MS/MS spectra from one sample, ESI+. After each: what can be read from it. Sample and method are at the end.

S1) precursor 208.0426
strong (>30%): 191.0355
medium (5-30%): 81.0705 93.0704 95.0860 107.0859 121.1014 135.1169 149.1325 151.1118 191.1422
Best ion formula, uncertain: C10H10NO2S+. This scan alone may not settle the call. Much of the strong signal is not assigned to this ion. Retention time: 10.2 min.

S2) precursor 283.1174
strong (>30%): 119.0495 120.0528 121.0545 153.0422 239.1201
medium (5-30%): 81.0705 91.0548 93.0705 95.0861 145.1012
Fragments with one fitting formula: 145.1012 C11H13+, 95.0861 C7H11+, 81.0705 C6H9+. Retention time: 10.3 min.

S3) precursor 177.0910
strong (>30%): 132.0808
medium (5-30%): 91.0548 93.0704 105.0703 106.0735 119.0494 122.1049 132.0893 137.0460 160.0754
C11H13O2+; most likely C11H12O2 as [M+H]+. No structure assigned. Much of the strong signal is not assigned to this ion. Retention time: 10.3 min.

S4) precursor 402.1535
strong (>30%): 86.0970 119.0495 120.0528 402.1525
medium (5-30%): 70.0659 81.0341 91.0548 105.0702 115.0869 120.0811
Best ion formula, uncertain: C19H25NNaO7+. This ion alone may not settle the call. Retention time: 10.0 min.

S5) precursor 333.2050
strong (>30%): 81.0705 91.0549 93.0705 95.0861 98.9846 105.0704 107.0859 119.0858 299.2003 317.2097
Fragments with one fitting formula: 95.0861 C7H11+, 93.0705 C7H9+, 81.0705 C6H9+. Retention time: 10.3 min.

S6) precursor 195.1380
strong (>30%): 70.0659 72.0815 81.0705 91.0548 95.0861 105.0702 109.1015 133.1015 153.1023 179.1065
Fragments with one fitting formula: 95.0861 C7H11+, 81.0705 C6H9+, 72.0815 C4H10N+. Retention time: 10.3 min.

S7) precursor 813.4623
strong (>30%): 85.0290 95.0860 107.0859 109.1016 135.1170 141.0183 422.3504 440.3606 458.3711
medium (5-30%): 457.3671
Fragment formulas: 141.0183 C6H5O4+, 135.1170 C10H15+, 109.1016 C8H13+, 107.0859 C8H11+, 95.0860 C7H11+, 85.0290 C4H5O2+. Tentatively Kudzusaponin SA1, CC1(C)CC2C3=CCC4C5(C)CCC(OC6OC(C(=O)O)C(O)C(O)C6OC6OC(CO)C(O)C(O)C6O)C(C)(CO)C5CCC4(C)C3(C)CCC2(C)C(O)C1O or a related isomer (C42H68O15, [M+H]+). Retention time: 10.1 min.

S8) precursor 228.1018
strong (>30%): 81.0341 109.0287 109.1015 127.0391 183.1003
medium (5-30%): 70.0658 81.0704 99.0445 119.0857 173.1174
Best ion formula, uncertain: C14H14NO2+. This scan alone may not settle the call. Retention time: 10.2 min.

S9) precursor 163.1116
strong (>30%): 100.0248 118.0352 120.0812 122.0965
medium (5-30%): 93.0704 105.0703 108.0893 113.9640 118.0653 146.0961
Fragments with one fitting formula: 122.0965 C8H12N+, 120.0812 C8H10N+, 105.0703 C8H9+. Retention time: 10.4 min.

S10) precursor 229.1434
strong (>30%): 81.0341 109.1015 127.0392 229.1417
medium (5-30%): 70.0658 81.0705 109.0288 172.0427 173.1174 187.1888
Fragments with one fitting formula: 127.0392 C6H7O3+, 109.1015 C8H13+, 81.0341 C5H5O+. Retention time: 10.1 min.

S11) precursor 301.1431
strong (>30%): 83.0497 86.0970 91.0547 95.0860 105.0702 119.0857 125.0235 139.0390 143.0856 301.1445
Fragments with one fitting formula: 139.0390 C7H7O3+, 125.0235 C6H5O3+, 83.0497 C5H7O+. Retention time: 10.4 min.

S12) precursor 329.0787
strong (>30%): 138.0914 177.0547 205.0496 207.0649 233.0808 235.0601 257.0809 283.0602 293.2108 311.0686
Mass differences fit H2O to 311.0686. Fragments with one fitting formula: 138.0914 C8H12NO+. Retention time: 10.2 min.

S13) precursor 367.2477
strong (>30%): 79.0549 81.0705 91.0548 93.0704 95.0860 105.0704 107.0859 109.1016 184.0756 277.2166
Fragments with one fitting formula: 95.0860 C7H11+, 93.0704 C7H9+, 81.0705 C6H9+. Retention time: 10.0 min.

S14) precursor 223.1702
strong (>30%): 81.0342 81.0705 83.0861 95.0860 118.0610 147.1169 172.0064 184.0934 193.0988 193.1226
C14H23O2+; most likely C14H22O2 as [M+H]+. No structure assigned. Retention time: 10.2 min.

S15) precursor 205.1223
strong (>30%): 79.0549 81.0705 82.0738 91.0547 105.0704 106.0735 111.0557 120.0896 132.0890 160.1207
Fragments with one fitting formula: 105.0704 C8H9+, 81.0705 C6H9+, 79.0549 C6H7+. Retention time: 10.1 min.

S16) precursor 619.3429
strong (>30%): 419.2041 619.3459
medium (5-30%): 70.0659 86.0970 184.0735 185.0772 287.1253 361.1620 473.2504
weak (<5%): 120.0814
Fragments with one fitting formula: 120.0814 C8H10N+, 86.0970 C5H12N+, 70.0659 C4H8N+. Retention time: 10.2 min.

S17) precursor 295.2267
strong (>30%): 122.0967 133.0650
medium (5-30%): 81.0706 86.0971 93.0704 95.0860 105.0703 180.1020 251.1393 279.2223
Fragments with one fitting formula: 105.0703 C8H9+, 95.0860 C7H11+, 86.0971 C5H12N+. Retention time: 10.3 min.

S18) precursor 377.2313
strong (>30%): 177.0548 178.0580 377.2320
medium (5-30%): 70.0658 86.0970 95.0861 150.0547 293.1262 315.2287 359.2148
Fragments with one fitting formula: 95.0861 C7H11+, 86.0970 C5H12N+, 70.0658 C4H8N+. Retention time: 10.1 min.

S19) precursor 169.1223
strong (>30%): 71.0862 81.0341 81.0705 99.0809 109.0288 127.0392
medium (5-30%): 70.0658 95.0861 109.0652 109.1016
Mass differences fit C2H4O2 to 109.1016. Fragments with one fitting formula: 99.0809 C6H11O+, 81.0341 C5H5O+, 71.0862 C5H11+. Retention time: 10.3 min.

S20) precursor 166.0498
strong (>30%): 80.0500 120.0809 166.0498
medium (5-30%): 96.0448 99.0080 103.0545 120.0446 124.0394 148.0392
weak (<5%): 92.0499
Fragment formulas: 124.0394 C6H6NO2+, 99.0080 C4H3O3+, 80.0500 C5H6N+. The ion is C8H8NO3+. Retention time: 10.2 min.
Structure candidates for C8H9NO4 [M+H-H2O]+, most likely first: 2-pyrrol-1-ylbutanedioic acid, O=C(O)CC(C(=O)O)n1cccc1, p=0.34; something else, p=0.66

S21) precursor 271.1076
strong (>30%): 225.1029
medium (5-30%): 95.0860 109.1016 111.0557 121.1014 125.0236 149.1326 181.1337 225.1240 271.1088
Formula candidates: C15H15N2O3+ 0.88. The first would be C15H14N2O3 as [M+H]+. If C15H15N2O3+: main product ions: 225.1029 C14H13N2O+, 125.0236 C6H5O3+, 111.0557 C5H7N2O+, 95.0860 C7H11+. Mass differences fit CH2O2 to 225.1029. Retention time: 10.3 min.

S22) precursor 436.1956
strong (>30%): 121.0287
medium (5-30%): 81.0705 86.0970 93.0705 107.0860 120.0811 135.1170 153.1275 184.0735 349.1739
C22H30NO8+; most likely C22H29NO8 as [M+H]+. No structure assigned. Retention time: 10.3 min.

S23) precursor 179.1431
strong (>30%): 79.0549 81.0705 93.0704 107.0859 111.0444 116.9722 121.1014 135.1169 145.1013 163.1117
Fragments with one fitting formula: 121.1014 C9H13+, 107.0859 C8H11+, 81.0705 C6H9+. Retention time: 10.4 min.

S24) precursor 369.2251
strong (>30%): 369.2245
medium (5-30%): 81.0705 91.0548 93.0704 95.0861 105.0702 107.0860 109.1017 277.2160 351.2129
Fragments with one fitting formula: 95.0861 C7H11+, 93.0704 C7H9+, 81.0705 C6H9+. Retention time: 10.1 min.

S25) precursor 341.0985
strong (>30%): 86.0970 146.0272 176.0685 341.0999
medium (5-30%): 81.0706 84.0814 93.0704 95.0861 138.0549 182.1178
Fragments: 176.0685 C8H9F3N+, 95.0861 C7H11+, 93.0704 C7H9+, 81.0706 C6H9+. Best ion formula, uncertain: C16H13F3N4Na+. Retention time: 10.3 min.
Structure candidates for C16H13F3N4 [M+Na]+, most likely first: Cc1nccn1Cc1cc(-c2ccc(F)c(C(F)F)c2)cnn1, p=0.21; something else, p=0.79

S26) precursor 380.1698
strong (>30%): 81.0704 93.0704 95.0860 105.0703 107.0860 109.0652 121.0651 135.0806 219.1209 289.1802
Formula candidates: C19H26NO7+ 0.70. Fragments with one fitting formula: 105.0703 C8H9+, 93.0704 C7H9+, 81.0704 C6H9+. Retention time: 10.1 min.

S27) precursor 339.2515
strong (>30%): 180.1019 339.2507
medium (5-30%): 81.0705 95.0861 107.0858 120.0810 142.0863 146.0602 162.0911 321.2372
Fragments with one fitting formula: 120.0810 C8H10N+, 95.0861 C7H11+, 81.0705 C6H9+. Retention time: 10.2 min.

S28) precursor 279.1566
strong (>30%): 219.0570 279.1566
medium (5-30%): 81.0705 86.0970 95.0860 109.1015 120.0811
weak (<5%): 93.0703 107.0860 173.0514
Fragments with one fitting formula: 95.0860 C7H11+, 86.0970 C5H12N+, 81.0705 C6H9+. Retention time: 10.1 min.

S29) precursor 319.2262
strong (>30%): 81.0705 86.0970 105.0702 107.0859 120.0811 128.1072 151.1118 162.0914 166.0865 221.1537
Fragments with one fitting formula: 151.1118 C10H15O+, 128.1072 C7H14NO+, 86.0970 C5H12N+. Retention time: 10.2 min.

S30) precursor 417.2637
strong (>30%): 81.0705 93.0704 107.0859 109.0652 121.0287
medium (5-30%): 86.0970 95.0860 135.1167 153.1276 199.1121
Fragments with one fitting formula: 109.0652 C7H9O+, 93.0704 C7H9+, 81.0705 C6H9+. Retention time: 10.4 min.

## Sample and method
Instrument: Q Exactive
Study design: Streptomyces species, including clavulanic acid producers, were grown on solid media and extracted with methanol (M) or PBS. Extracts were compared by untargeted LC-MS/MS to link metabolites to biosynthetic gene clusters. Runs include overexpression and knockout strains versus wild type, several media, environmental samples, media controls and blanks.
Run type: medium control
Medium: SY
Extract: methanol
Data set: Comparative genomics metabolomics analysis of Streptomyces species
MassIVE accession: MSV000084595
